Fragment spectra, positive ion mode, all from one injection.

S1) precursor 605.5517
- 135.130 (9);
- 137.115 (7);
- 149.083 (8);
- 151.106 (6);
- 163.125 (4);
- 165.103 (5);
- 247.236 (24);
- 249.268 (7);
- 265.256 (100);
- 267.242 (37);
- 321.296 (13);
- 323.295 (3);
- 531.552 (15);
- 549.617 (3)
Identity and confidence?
Tentative composition C39H73O4+. Some main peaks are unassigned, so the spectrum may be mixed. RT 22.5 min.

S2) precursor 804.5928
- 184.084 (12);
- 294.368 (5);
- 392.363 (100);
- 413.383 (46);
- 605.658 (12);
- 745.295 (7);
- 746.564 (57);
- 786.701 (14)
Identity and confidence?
Tentative composition C47H83NO7P+. This scan alone may not settle the call. RT 22.5 min.

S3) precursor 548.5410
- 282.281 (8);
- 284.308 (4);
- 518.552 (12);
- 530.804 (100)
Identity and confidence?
The ion is C36H70NO2+. This scan alone may not settle the call. Some main peaks are unassigned, so the spectrum may be mixed. RT 22.6 min.

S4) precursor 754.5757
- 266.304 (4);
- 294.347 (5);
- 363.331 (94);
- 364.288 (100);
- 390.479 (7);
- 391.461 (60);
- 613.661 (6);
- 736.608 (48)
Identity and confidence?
Tentative composition C43H81NO7P+. This scan alone may not settle the call. Some main peaks are unassigned, so the spectrum may be mixed. RT 22.6 min.

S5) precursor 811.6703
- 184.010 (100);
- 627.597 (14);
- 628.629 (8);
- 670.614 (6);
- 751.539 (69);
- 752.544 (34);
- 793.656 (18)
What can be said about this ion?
Tentative composition C47H92N2O6P+. This scan alone may not settle the call. RT 22.6 min.

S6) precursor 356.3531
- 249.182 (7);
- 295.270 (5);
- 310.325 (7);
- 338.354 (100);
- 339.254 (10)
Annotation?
The ion is C22H46NO2+. Some main peaks are unassigned, so the spectrum may be mixed. RT 22.6 min.

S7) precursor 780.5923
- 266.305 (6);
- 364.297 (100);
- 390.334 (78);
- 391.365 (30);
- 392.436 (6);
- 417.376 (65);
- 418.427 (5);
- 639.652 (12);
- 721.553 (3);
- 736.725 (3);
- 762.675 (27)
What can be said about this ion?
Tentative composition C45H83NO7P+. This scan alone may not settle the call. Estimated probability 0.79. RT 22.7 min.

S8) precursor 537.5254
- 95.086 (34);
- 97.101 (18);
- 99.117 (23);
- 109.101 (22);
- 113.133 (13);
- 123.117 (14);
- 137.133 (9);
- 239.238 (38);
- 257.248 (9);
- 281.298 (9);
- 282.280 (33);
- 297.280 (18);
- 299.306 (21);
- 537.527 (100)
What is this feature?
Fragments with one fitting formula: 137.133 C10H17+, 123.117 C9H15+, 113.133 C8H17+, 109.101 C8H13+, 99.117 C7H15+, 97.101 C7H13+, 95.086 C7H11+. RT 22.7 min.

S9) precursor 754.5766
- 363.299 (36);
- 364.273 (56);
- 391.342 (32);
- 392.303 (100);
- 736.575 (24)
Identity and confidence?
Tentative composition C43H81NO7P+. This scan alone may not settle the call. RT 22.7 min.

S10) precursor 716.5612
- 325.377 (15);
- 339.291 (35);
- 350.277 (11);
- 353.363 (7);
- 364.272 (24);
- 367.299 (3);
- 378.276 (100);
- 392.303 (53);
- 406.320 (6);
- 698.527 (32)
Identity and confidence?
Tentative composition C40H79NO7P+. RT 22.8 min.

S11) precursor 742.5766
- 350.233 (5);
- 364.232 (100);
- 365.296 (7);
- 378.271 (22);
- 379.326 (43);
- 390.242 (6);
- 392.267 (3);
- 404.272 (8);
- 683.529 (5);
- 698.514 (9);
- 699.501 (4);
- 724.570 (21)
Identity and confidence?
Tentative composition C42H81NO7P+. Class: Glycerophospholipids. Estimated probability 0.79. RT 22.8 min.

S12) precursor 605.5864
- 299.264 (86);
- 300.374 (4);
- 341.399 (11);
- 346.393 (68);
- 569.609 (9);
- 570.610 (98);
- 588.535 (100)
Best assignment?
Reads as inorganic or metal-containing ion. This scan alone may not settle the call. Estimated probability 0.78. RT 22.8 min.

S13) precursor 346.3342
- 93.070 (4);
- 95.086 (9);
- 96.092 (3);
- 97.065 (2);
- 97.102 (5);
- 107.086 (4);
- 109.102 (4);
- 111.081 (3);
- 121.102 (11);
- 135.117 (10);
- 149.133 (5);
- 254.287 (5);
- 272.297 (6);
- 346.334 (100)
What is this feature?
Fragments with one fitting formula: 135.117 C10H15+, 121.102 C9H13+, 111.081 C7H11O+, 109.102 C8H13+, 107.086 C8H11+, 97.102 C7H13+, 95.086 C7H11+, 93.070 C7H9+. RT 22.9 min.

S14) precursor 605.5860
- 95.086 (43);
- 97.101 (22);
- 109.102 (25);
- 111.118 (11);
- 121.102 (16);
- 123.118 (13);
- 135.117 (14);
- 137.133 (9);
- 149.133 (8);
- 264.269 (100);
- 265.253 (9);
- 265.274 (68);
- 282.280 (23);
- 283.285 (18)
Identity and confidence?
Fragments with one fitting formula: 137.133 C10H17+, 135.117 C10H15+, 123.118 C9H15+, 121.102 C9H13+, 111.118 C8H15+, 109.102 C8H13+, 97.101 C7H13+, 95.086 C7H11+. RT 23.0 min.

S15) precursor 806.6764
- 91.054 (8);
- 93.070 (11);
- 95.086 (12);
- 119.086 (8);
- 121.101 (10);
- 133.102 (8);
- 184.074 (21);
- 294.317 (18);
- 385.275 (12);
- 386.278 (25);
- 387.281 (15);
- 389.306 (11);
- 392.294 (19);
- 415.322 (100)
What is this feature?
Fragments with one fitting formula: 133.102 C10H13+, 121.101 C9H13+, 119.086 C9H11+, 95.086 C7H11+, 93.070 C7H9+, 91.054 C7H7+. RT 23.0 min.

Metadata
Sample origin: Homo sapiens
Mass spectrometer: LTQ Orbitrap Velos
Strain: HEK293T
Material: cells
Treatment: viral protein orf6 plasmid
Time: 48 h
Study: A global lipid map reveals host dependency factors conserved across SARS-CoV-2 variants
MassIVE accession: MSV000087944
